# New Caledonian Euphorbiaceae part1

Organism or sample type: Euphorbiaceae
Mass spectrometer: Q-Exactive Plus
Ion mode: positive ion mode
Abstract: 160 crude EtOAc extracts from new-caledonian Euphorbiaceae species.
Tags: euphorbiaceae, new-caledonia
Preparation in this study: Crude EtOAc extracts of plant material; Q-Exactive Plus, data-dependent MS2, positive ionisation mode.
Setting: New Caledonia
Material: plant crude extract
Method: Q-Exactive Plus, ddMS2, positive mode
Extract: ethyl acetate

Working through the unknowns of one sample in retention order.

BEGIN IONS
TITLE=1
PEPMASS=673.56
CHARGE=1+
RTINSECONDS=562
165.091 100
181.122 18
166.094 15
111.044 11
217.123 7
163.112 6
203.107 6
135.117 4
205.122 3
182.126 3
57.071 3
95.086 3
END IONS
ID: Fragments with one fitting formula: 163.112 C11H15O+, 111.044 C6H7O2+. Formula: undetermined. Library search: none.

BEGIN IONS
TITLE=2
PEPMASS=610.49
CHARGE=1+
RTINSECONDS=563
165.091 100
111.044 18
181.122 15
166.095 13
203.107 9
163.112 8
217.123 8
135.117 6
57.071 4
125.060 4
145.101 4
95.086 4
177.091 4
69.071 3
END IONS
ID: Fragments with one fitting formula: 163.112 C11H15O+, 111.044 C6H7O2+. Formula: undetermined. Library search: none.

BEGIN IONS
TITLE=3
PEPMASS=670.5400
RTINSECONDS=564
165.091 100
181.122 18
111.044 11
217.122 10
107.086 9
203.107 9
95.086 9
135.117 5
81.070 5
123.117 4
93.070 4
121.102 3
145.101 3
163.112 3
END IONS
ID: Fragments with one fitting formula: 111.044 C6H7O2+, 107.086 C8H11+, 95.086 C7H11+. Formula: undetermined. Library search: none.

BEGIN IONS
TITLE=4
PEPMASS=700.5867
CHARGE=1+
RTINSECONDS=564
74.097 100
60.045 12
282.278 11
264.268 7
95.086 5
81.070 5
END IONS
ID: Fragments with one fitting formula: 95.086 C7H11+, 81.070 C6H9+, 74.097 C4H12N+, 60.045 C2H6NO+. Formula: undetermined. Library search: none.

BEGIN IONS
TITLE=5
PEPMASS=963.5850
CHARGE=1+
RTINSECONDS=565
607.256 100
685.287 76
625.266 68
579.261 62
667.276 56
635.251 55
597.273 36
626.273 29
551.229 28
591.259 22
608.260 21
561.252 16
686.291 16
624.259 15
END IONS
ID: Formula: undetermined. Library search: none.

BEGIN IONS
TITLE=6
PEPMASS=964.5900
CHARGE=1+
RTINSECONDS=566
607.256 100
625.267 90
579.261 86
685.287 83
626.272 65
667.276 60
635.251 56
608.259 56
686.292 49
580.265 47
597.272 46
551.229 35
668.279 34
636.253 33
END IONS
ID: Formula: undetermined. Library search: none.

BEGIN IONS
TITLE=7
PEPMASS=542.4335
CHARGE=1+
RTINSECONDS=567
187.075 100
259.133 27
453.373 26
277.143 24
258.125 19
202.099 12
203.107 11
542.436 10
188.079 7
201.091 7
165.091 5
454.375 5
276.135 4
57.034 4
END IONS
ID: Formula: undetermined. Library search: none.

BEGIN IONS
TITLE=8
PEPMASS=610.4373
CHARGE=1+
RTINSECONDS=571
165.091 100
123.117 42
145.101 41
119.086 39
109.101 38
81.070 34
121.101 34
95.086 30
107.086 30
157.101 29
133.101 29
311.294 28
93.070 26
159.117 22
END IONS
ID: Fragments with one fitting formula: 159.117 C12H15+, 157.101 C12H13+, 145.101 C11H13+, 123.117 C9H15+, 119.086 C9H11+, 109.101 C8H13+, 107.086 C8H11+, 95.086 C7H11+, 93.070 C7H9+, 81.070 C6H9+. Formula: undetermined. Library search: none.

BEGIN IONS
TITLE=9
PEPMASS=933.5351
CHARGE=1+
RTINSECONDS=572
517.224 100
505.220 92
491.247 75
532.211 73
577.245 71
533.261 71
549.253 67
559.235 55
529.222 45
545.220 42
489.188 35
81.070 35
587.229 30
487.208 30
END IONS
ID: Fragments with one fitting formula: 81.070 C6H9+. Formula: undetermined. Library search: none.

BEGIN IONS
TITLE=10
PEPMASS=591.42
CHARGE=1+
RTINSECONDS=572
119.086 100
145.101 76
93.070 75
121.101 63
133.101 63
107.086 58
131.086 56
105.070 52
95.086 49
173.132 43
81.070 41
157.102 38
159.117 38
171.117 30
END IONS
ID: Fragments with one fitting formula: 171.117 C13H15+, 159.117 C12H15+, 157.102 C12H13+, 145.101 C11H13+, 131.086 C10H11+, 119.086 C9H11+, 107.086 C8H11+, 105.070 C8H9+, 95.086 C7H11+, 93.070 C7H9+, 81.070 C6H9+. Formula: undetermined. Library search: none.

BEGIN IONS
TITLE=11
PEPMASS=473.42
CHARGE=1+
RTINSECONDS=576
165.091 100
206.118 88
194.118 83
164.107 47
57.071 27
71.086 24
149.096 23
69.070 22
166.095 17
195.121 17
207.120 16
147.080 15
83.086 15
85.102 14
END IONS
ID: Tentative composition C31H54NO2+. What was isolated is the M+1 isotope of that ion.

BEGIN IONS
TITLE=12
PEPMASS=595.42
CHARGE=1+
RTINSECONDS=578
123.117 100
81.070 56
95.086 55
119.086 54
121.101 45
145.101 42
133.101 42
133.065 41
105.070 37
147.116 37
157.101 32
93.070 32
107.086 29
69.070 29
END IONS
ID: Fragments with one fitting formula: 147.116 C11H15+, 145.101 C11H13+, 123.117 C9H15+, 119.086 C9H11+, 107.086 C8H11+, 105.070 C8H9+, 95.086 C7H11+, 93.070 C7H9+, 81.070 C6H9+, 69.070 C5H9+. Formula: undetermined. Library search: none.

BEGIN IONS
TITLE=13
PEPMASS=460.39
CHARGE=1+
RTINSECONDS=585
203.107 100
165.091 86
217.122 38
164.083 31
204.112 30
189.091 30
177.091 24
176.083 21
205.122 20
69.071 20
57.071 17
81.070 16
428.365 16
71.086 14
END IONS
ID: Fragments with one fitting formula: 81.070 C6H9+, 71.086 C5H11+, 69.071 C5H9+, 57.071 C4H9+. Formula: undetermined. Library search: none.

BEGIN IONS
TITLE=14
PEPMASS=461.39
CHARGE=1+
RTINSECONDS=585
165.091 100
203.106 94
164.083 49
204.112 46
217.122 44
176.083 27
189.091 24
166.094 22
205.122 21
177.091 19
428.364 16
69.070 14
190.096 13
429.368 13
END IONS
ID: Fragments with one fitting formula: 69.070 C5H9+. Formula: undetermined. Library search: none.

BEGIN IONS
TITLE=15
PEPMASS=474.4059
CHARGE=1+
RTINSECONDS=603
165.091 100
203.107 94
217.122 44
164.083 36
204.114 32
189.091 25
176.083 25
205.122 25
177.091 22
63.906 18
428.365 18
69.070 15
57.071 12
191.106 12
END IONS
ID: Fragments with one fitting formula: 69.070 C5H9+, 57.071 C4H9+. Formula: undetermined. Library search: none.

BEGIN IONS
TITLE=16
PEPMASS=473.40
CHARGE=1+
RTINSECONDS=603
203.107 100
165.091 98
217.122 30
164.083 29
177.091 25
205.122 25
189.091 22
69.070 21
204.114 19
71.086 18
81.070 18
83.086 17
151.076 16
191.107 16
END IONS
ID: Fragments with one fitting formula: 83.086 C6H11+, 81.070 C6H9+, 71.086 C5H11+, 69.070 C5H9+. Formula: undetermined. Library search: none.

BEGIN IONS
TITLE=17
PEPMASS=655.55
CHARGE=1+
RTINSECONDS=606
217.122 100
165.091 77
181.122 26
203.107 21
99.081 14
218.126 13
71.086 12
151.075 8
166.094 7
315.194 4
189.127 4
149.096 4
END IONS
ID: Fragments with one fitting formula: 99.081 C6H11O+, 71.086 C5H11+. Formula: undetermined. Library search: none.

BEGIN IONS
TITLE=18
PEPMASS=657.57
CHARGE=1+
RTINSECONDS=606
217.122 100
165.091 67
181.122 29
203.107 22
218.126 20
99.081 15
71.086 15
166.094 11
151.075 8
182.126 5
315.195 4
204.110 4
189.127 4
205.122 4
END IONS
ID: Fragments with one fitting formula: 99.081 C6H11O+, 71.086 C5H11+. Formula: undetermined. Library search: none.

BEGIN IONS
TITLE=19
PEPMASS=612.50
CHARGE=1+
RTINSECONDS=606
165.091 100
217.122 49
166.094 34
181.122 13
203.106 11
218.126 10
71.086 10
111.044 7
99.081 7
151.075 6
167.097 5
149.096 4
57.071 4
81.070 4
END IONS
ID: Fragments with one fitting formula: 111.044 C6H7O2+, 99.081 C6H11O+, 71.086 C5H11+. Formula: undetermined. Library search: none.

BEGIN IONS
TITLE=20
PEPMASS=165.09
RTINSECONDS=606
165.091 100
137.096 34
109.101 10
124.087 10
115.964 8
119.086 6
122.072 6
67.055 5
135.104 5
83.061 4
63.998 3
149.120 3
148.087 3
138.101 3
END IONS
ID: Fragments with one fitting formula: 148.087 C8H10N3+, 137.096 C9H13O+, 124.087 C6H10N3+, 119.086 C9H11+, 109.101 C8H13+, 67.055 C5H7+. Formula: undetermined. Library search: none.

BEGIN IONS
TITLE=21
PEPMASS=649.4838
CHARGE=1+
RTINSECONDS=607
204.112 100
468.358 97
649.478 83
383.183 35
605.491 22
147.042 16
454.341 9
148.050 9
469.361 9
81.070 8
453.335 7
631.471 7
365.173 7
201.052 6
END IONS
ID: Fragments with one fitting formula: 81.070 C6H9+. Formula: undetermined. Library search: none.

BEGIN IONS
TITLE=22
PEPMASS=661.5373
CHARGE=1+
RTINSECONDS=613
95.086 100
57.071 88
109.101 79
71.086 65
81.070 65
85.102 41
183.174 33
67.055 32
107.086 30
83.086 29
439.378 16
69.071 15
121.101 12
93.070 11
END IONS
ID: Fragments with one fitting formula: 109.101 C8H13+, 107.086 C8H11+, 95.086 C7H11+, 93.070 C7H9+, 85.102 C6H13+, 83.086 C6H11+, 81.070 C6H9+, 71.086 C5H11+, 69.071 C5H9+, 67.055 C5H7+, 57.071 C4H9+. Formula: undetermined. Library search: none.

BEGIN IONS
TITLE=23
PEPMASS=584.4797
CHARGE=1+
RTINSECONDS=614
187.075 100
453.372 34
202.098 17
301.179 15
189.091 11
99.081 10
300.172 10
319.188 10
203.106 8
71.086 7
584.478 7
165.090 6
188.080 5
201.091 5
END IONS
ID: Fragments with one fitting formula: 99.081 C6H11O+, 71.086 C5H11+. Formula: undetermined. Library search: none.

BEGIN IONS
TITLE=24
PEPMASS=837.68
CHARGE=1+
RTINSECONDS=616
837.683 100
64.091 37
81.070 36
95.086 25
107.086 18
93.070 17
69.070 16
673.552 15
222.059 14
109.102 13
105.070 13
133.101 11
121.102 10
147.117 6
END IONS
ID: Fragments with one fitting formula: 147.117 C11H15+, 109.102 C8H13+, 107.086 C8H11+, 105.070 C8H9+, 95.086 C7H11+, 93.070 C7H9+, 81.070 C6H9+, 69.070 C5H9+. Formula: undetermined. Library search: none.

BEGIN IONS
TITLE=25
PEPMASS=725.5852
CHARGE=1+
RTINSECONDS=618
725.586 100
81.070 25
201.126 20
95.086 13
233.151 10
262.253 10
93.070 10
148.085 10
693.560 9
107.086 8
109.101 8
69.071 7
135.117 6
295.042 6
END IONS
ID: Fragments with one fitting formula: 109.101 C8H13+, 107.086 C8H11+, 95.086 C7H11+, 93.070 C7H9+, 81.070 C6H9+, 69.071 C5H9+. Formula: undetermined. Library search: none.

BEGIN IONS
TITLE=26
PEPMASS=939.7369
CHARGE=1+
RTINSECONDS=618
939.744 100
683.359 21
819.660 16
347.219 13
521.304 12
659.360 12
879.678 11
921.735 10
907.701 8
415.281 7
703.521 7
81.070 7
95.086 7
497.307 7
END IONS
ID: Fragments with one fitting formula: 95.086 C7H11+, 81.070 C6H9+. Formula: undetermined. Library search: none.

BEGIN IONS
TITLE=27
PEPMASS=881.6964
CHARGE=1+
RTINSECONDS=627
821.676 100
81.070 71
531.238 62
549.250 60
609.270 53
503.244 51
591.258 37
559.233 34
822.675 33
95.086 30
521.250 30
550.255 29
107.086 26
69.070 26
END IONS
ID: Fragments with one fitting formula: 107.086 C8H11+, 95.086 C7H11+, 81.070 C6H9+, 69.070 C5H9+. Formula: undetermined. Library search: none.

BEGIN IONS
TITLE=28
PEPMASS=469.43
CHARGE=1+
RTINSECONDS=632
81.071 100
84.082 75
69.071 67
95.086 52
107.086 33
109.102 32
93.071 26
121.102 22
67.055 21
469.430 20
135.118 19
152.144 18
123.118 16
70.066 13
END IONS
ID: Fragments with one fitting formula: 123.118 C9H15+, 109.102 C8H13+. Formula: undetermined. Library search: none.

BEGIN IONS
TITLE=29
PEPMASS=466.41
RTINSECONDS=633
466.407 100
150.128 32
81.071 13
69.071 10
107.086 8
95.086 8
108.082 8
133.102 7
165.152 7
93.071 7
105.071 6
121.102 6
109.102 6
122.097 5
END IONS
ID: Fragments with one fitting formula: 150.128 C10H16N+, 122.097 C8H12N+, 109.102 C8H13+, 107.086 C8H11+, 105.071 C8H9+. Formula: undetermined. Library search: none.
